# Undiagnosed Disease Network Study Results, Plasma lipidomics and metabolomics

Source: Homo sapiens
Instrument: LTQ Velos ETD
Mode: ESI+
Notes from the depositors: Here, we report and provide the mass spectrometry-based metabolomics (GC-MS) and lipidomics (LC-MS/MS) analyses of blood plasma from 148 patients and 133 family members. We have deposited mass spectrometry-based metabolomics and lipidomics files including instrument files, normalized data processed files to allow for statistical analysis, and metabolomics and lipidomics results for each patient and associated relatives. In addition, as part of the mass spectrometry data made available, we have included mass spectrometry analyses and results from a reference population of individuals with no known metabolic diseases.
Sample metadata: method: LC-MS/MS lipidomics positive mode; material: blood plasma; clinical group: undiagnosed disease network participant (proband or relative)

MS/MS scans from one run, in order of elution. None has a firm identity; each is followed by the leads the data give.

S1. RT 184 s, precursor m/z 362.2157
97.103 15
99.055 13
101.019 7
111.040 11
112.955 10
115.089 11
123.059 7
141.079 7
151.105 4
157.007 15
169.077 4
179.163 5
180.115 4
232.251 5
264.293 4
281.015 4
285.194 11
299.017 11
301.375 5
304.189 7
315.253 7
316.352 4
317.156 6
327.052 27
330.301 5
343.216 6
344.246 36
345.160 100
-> Ion formula C17H32NO7+; adduct and structure open. A better scan would help confirm this. Some main peaks are unassigned, so the spectrum may be mixed.

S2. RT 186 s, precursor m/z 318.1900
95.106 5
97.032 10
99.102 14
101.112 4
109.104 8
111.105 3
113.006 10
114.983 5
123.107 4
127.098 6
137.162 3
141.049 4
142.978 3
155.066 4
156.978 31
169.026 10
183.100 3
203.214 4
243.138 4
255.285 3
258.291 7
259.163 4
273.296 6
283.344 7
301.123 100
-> Ion formula C15H28NO6+; adduct and structure open. A better scan would help confirm this. Some main peaks are unassigned, so the spectrum may be mixed.

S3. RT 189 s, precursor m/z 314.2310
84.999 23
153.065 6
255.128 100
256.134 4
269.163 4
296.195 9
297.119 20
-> Ion formula C17H32NO4+; adduct and structure open. A better scan would help confirm this. Some main peaks are unassigned, so the spectrum may be mixed.

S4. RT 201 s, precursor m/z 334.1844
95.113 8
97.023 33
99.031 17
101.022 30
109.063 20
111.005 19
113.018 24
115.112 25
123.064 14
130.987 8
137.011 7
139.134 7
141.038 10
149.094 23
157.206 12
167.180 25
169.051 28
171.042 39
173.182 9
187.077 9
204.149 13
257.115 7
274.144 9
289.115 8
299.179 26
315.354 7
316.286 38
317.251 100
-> Ion formula C15H28NO7+; adduct and structure open. A better scan would help confirm this. Some main peaks are unassigned, so the spectrum may be mixed.

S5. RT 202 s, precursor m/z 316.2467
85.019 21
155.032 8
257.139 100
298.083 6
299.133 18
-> Ion formula C17H34NO4+; adduct and structure open. A better scan would help confirm this. Some main peaks are unassigned, so the spectrum may be mixed.

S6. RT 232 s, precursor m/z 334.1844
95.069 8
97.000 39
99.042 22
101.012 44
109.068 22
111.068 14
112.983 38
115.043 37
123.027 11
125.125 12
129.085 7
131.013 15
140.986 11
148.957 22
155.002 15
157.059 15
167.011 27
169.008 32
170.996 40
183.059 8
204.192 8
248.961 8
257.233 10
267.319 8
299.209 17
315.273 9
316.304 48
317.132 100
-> Ion formula C15H28NO7+; adduct and structure open. A better scan would help confirm this. Some main peaks are unassigned, so the spectrum may be mixed.

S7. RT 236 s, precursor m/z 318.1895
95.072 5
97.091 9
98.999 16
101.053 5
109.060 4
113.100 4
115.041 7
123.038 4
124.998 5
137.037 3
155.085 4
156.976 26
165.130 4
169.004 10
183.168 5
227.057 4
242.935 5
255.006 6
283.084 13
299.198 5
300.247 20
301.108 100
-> Ion formula C15H28NO6+; adduct and structure open. A better scan would help confirm this. Some main peaks are unassigned, so the spectrum may be mixed.

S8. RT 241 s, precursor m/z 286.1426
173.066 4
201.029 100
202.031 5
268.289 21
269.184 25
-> Tentative composition C17H20NO3+. A better scan would help confirm this. Some main peaks are unassigned, so the spectrum may be mixed.

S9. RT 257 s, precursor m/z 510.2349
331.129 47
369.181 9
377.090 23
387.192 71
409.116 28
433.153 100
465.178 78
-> Losses from the precursor: C2H7N to 465.178. Formula: undetermined. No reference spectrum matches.

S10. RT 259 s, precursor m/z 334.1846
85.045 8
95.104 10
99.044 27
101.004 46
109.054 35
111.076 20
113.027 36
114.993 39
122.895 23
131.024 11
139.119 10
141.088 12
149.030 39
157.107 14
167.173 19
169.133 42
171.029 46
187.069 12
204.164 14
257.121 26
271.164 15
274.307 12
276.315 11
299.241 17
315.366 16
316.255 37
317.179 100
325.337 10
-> Ion formula C15H28NO7+; adduct and structure open. A better scan would help confirm this. Some main peaks are unassigned, so the spectrum may be mixed.

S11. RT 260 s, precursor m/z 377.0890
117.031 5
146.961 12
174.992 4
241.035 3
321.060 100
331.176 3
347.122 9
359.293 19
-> Probably not a sample metabolite as such: calcium adduct ion, CaC17H21O7+. A better scan would help confirm this.

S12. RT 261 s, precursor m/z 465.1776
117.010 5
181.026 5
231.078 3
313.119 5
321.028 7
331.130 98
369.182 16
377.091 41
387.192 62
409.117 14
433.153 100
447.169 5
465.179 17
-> Losses from the precursor: CH4O to 433.153, C4H8 to 409.117. Formula candidates: C20H35O8P2+ (100% of fragment height). Top candidate: [M+H]+ of C20H34O8P2. Under C20H35O8P2+: fragments: 447.169 C20H33O7P2+, 433.153 C19H31O7P2+, 409.117 C16H27O8P2+, 377.091 C15H23O7P2+, 369.182 C19H30O5P+, 321.028 C11H15O7P2+, 313.119 C15H22O5P+, 181.026 C5H10O5P+. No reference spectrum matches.

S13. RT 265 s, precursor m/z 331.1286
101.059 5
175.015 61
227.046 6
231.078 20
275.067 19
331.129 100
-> Tentative composition C15H24O6P+.
Annotated peaks: 101.059: C5H9O2+ | 175.015: C6H8O4P+ | 227.046: C10H12O4P+ | 231.078: C10H16O4P+ | 275.067: C11H16O6P+ (C4H8 lost) | 331.129: C15H24O6P+ (precursor)
Structure candidates for C15H23O6P [M+H]+, most likely first: 15% CCCCOP(=O)(OCC1(CO)COC1)Oc1ccccc1 (in silico) | 85% other

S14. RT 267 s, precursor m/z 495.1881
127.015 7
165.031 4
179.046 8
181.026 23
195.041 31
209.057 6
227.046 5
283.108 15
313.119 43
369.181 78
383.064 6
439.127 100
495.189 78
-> Losses from the precursor: C4H8 to 439.127. Formula candidates: C21H37O9P2+ (100% of fragment height). Top candidate: [M+H]+ of C21H36O9P2. Under C21H37O9P2+: fragment formulas: 439.127 C17H29O9P2+, 383.064 C13H21O9P2+, 369.181 C19H30O5P+, 313.119 C15H22O5P+, 283.108 C14H20O4P+, 227.046 C10H12O4P+, 209.057 C7H14O5P+, 195.041 C6H12O5P+, 181.026 C5H10O5P+, 179.046 C6H12O4P+, 127.015 C2H8O4P+. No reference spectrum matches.

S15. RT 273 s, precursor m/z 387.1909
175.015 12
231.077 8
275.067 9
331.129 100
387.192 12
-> Losses from the precursor: C4H8 to 331.129. Formula candidates: C19H32O6P+ (100% of fragment height); C24H28NaO3+ (100% of fragment height). Under C19H32O6P+: peaks explained: 331.129 C15H24O6P+, 275.067 C11H16O6P+, 231.077 C10H16O4P+, 175.015 C6H8O4P+. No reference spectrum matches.

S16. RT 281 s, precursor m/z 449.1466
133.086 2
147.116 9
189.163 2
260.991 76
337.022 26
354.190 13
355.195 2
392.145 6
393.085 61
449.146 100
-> Losses from the precursor: C4H8 to 393.085. Small ions: 147.116 C11H15+. Formula: undetermined. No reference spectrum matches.

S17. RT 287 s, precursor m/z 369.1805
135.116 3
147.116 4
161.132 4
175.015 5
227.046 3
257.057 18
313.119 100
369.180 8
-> Tentative composition C21H25N2O4+. A better scan would help confirm this.

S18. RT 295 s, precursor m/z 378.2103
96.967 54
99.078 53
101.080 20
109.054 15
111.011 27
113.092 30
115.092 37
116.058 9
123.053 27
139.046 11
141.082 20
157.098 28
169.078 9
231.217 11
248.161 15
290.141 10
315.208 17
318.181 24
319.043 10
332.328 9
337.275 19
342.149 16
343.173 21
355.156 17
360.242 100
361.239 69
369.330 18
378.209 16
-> Tentative composition C17H32NO8+. A better scan would help confirm this. Some main peaks are unassigned, so the spectrum may be mixed.

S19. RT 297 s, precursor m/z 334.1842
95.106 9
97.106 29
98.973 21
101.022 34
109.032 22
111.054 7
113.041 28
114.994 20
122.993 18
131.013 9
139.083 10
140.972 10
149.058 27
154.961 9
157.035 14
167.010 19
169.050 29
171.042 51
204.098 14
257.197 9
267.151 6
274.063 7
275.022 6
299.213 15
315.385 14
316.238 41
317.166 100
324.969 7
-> Ion formula C15H28NO7+; adduct and structure open. A better scan would help confirm this. Some main peaks are unassigned, so the spectrum may be mixed.
